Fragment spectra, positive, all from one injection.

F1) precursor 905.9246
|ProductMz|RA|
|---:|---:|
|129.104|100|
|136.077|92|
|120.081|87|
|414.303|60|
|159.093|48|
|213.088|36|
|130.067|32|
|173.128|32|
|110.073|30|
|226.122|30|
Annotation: Small ions: 136.077 C8H10NO+. Often a marker: 136.077 (tyrosine immonium); isomers are possible. Retention 7.2 min.

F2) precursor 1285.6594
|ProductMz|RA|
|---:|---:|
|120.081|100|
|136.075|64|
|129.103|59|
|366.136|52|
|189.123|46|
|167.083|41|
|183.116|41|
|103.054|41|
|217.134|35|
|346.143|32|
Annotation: Unassigned. Retention 7.0 min.

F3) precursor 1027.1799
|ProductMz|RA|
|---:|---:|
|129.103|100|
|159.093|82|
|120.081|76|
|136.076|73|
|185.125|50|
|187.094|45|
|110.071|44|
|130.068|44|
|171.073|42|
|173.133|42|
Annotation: Small ions: 173.133 C13H17+. Retention 7.1 min.

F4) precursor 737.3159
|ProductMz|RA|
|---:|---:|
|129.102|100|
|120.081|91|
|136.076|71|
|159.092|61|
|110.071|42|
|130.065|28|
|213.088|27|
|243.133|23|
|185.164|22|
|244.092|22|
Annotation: Small ions: 130.065 C9H8N+. Often a marker: 130.065 (indole methylene); isomers are possible. Retention 7.2 min.

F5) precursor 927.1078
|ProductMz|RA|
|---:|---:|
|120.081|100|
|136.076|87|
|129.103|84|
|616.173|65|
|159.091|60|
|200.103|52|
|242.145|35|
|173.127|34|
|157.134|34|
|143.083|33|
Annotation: Not annotated. Retention 7.5 min.

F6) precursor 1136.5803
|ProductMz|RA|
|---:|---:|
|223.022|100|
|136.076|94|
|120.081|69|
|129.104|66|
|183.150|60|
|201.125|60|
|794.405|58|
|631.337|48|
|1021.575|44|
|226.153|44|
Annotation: Unassigned. Retention 7.2 min.

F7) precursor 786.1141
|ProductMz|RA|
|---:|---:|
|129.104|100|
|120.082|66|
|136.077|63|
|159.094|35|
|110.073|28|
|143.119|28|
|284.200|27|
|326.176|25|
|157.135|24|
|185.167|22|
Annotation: Small ions: 143.119 C7H15N2O+. Retention 7.2 min.

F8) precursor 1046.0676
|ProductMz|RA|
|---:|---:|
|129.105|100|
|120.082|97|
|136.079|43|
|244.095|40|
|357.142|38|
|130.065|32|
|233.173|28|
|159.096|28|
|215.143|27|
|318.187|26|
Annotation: Small ions: 130.065 C9H8N+. Often a marker: 130.065 (indole methylene); isomers are possible. Retention 7.2 min.

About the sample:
Source: Homo sapiens
Mass spectrometer: maXis
Material: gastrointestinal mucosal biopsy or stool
Method: aqueous extract, maXis
Project: Human dataset
Keywords: Human, Gastrointestinal tract
Accession: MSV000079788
